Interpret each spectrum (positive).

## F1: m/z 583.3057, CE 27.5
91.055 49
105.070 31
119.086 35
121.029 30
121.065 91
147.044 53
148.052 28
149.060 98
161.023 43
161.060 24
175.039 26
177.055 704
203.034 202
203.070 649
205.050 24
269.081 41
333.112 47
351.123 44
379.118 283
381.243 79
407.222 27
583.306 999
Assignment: Candidate ion formulas, none certain: C37H43O6+ (96% of fragment height). The first would be C37H42O6 as [M+H]+. Assuming C37H43O6+: fragments: 381.243 C25H33O3+, 379.118 C22H19O6+, 351.123 C21H19O5+, 333.112 C21H17O4+, 269.081 C16H13O4+, 203.070 C12H11O3+, 203.034 C11H7O4+, 177.055 C10H9O3+, 161.023 C9H5O3+, 149.060 C9H9O2+, 147.044 C9H7O2+, 121.065 C8H9O+, 121.029 C7H5O2+, 119.086 C9H11+, 105.070 C8H9+, 91.055 C7H7+.

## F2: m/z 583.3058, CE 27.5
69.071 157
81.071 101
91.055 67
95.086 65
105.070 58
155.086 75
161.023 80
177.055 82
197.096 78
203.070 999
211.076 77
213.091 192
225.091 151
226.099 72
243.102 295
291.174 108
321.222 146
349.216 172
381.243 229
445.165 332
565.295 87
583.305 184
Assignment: Candidate ion formulas, none certain: C37H43O6+ (91% of fragment height). Assuming C37H43O6+: peaks explained: 565.295 C37H41O5+, 445.165 C27H25O6+, 381.243 C25H33O3+, 349.216 C24H29O2+, 321.222 C23H29O+, 291.174 C21H23O+, 243.102 C15H15O3+, 225.091 C15H13O2+, 213.091 C14H13O2+, 211.076 C14H11O2+, 203.070 C12H11O3+, 197.096 C14H13O+, 177.055 C10H9O3+, 161.023 C9H5O3+, 155.086 C12H11+, 105.070 C8H9+, 95.086 C7H11+, 91.055 C7H7+, 81.071 C6H9+, 69.071 C5H9+.

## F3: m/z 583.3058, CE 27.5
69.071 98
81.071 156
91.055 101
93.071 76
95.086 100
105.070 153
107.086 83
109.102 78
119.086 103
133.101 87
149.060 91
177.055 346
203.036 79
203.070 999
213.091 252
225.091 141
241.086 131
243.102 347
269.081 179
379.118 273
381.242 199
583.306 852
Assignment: Candidate ion formulas, none certain: C37H43O6+ (84% of fragment height). Assuming C37H43O6+: main product ions: 381.242 C25H33O3+, 379.118 C22H19O6+, 269.081 C16H13O4+, 243.102 C15H15O3+, 241.086 C15H13O3+, 225.091 C15H13O2+, 213.091 C14H13O2+, 203.070 C12H11O3+, 177.055 C10H9O3+, 149.060 C9H9O2+, 133.101 C10H13+, 119.086 C9H11+, 109.102 C8H13+, 107.086 C8H11+, 105.070 C8H9+, 95.086 C7H11+, 93.071 C7H9+, 91.055 C7H7+, 81.071 C6H9+, 69.071 C5H9+.

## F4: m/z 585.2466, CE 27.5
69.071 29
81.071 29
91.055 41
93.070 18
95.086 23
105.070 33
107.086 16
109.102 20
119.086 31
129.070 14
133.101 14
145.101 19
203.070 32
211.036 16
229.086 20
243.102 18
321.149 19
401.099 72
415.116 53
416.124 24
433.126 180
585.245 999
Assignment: Small ions: 145.101 C11H13+, 133.101 C10H13+, 129.070 C10H9+, 119.086 C9H11+, 109.102 C8H13+, 107.086 C8H11+, 105.070 C8H9+, 95.086 C7H11+, 93.070 C7H9+.

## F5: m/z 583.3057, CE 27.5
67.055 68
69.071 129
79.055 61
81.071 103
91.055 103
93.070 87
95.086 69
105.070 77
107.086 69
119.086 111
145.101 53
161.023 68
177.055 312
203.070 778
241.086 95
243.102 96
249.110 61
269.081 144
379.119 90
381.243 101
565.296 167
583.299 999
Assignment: Neutral losses: H2O to 565.296. Candidate ion formulas, none certain: C37H43O6+ (75% of fragment height). Assuming C37H43O6+: fragment formulas: 565.296 C37H41O5+, 381.243 C25H33O3+, 379.119 C22H19O6+, 269.081 C16H13O4+, 243.102 C15H15O3+, 241.086 C15H13O3+, 203.070 C12H11O3+, 177.055 C10H9O3+, 161.023 C9H5O3+, 145.101 C11H13+, 119.086 C9H11+, 107.086 C8H11+, 105.070 C8H9+, 95.086 C7H11+, 93.070 C7H9+, 91.055 C7H7+, 81.071 C6H9+, 79.055 C6H7+, 69.071 C5H9+, 67.055 C5H7+.

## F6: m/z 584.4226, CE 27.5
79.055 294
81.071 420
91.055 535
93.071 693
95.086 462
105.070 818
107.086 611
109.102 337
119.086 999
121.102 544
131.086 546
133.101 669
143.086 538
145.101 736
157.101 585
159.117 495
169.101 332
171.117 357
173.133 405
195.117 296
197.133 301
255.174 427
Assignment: Small ions: 173.133 C13H17+, 171.117 C13H15+, 169.101 C13H13+, 159.117 C12H15+, 157.101 C12H13+, 145.101 C11H13+, 143.086 C11H11+, 133.101 C10H13+, 131.086 C10H11+, 121.102 C9H13+, 119.086 C9H11+, 109.102 C8H13+, 107.086 C8H11+, 105.070 C8H9+.

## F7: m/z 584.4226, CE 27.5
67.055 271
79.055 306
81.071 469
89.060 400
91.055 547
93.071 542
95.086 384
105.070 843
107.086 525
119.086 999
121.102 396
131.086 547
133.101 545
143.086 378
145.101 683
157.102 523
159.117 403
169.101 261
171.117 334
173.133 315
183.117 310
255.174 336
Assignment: Small ions: 173.133 C13H17+, 171.117 C13H15+, 169.101 C13H13+, 159.117 C12H15+, 157.102 C12H13+, 145.101 C11H13+, 143.086 C11H11+, 133.101 C10H13+, 131.086 C10H11+, 121.102 C9H13+, 119.086 C9H11+, 107.086 C8H11+, 105.070 C8H9+, 89.060 C4H9O2+. Often a marker: 89.060 (polyethylene glycol unit); isomers are possible.

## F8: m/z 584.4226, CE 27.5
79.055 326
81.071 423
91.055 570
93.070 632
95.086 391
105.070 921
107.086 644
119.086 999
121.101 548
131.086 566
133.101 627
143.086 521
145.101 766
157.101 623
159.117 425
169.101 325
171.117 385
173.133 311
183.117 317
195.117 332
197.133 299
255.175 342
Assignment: Small ions: 173.133 C13H17+, 171.117 C13H15+, 169.101 C13H13+, 159.117 C12H15+, 157.101 C12H13+, 145.101 C11H13+, 143.086 C11H11+, 133.101 C10H13+, 131.086 C10H11+, 121.101 C9H13+, 119.086 C9H11+, 107.086 C8H11+, 105.070 C8H9+, 95.086 C7H11+, 93.070 C7H9+, 91.055 C7H7+. Often a marker: 91.055 (benzyl or tropylium); isomers are possible.

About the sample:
Species named by the depositors: Amorpha fruticosa
MS platform: Q Exactive
Data set: Reference metabolome of Amorpha fruticosa, several tissues, redundant spectra removed
